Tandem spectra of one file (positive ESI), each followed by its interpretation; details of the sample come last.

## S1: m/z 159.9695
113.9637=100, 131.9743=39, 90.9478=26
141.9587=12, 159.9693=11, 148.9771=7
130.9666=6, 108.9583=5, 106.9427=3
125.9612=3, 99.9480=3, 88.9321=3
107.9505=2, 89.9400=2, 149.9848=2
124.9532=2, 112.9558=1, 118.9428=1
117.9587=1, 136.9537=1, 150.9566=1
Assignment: Reads as inorganic or metal-containing ion. Confidence 0.80. It comes off at 107 s.

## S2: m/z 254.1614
254.1611=100 "C11H20N5O2+ (precursor)", 195.1129=89 "C10H15N2O2+ (loss of CH5N3)", 194.1288=17 "C10H16N3O+ (loss of CH4N2O)"
167.1179=8 "C9H15N2O+ (loss of C2H5N3O)", 237.1339=6 "C11H17N4O2+ (loss of NH3)", 125.0706=2
98.0599=1, 90.9766=1, 220.1092=1
235.8264=1
Assignment: [M+H]+ of C11H19N5O2; a weak lead is Verpacamide A, NC(N)=NCCCC1NC(=O)C2CCCN2C1=O or something close to it. Likely class: Carboxylic acids and derivatives. Confidence 0.60. It comes off at 108 s.
Structure candidates for C11H19N5O2 [M+H]+, most likely first: Verpacamide A, NC(N)=NCCCC1NC(=O)C2CCCN2C1=O: 60%; not listed: 40%

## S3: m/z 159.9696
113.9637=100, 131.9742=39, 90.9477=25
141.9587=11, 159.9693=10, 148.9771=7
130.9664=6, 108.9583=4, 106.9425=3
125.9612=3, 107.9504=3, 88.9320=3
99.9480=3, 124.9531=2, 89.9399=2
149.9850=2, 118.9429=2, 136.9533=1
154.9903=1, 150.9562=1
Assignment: Reads as inorganic or metal-containing ion. Confidence 0.80. It comes off at 112 s.

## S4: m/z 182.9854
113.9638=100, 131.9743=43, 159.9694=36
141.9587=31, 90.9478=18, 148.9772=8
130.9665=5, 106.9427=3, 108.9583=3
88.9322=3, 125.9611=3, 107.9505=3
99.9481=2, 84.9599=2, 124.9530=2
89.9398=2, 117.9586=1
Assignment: Reads as inorganic or metal-containing ion. Confidence 0.80. It comes off at 107 s.

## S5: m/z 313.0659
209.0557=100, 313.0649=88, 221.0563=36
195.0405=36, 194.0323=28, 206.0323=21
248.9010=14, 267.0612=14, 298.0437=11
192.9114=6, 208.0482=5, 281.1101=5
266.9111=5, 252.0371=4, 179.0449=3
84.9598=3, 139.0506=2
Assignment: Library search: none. Tentative formulas, best first: C12H13N2O8+ (score 0.54, explains 79%); C8H19NaO9P+ (score 0.10, explains 76%). If right, neutral C12H12N2O8, [M+H]+. If C12H13N2O8+: fragments: 267.0612 C11H11N2O6+, 221.0563 C10H9N2O4+, 209.0557 C9H9N2O4+, 195.0405 C8H7N2O4+. Mass differences fit CH2O2 to 267.0612. It comes off at 105 s.

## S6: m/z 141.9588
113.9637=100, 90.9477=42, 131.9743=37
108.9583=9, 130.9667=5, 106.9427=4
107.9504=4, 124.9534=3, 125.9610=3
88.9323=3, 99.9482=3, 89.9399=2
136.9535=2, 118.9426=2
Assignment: Reads as inorganic or metal-containing ion. Confidence 0.80. It comes off at 105 s.

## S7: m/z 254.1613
254.1612=100 "C11H20N5O2+ (precursor)", 195.1129=82 "C10H15N2O2+ (loss of CH5N3)", 194.1287=18 "C10H16N3O+ (loss of CH4N2O)"
237.1350=6 "C11H17N4O2+ (loss of NH3)", 167.1180=6 "C9H15N2O+ (loss of C2H5N3O)", 125.0707=2
212.1391=2, 98.0603=1, 222.0872=1
166.1344=1, 90.9767=1
Assignment: [M+H]+ of C11H19N5O2; a weak lead is Verpacamide A, NC(N)=NCCCC1NC(=O)C2CCCN2C1=O or something close to it. Likely class: Carboxylic acids and derivatives. Confidence 0.60. It comes off at 103 s.
Structure candidates for C11H19N5O2 [M+H]+, most likely first: Verpacamide A, NC(N)=NCCCC1NC(=O)C2CCCN2C1=O: 60%; not listed: 40%

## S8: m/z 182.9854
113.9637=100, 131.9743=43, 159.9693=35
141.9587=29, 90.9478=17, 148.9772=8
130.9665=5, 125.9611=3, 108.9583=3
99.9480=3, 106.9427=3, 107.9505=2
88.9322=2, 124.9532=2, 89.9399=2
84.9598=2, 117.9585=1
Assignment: Reads as inorganic or metal-containing ion. Confidence 0.80. It comes off at 112 s.

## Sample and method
Source: Serratia plymuthica
Instrument: Q-Exactive
Preparation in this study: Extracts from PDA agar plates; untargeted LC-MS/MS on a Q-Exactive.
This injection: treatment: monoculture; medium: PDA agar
Dataset: Fusarium - Serratia Interaction
Keywords: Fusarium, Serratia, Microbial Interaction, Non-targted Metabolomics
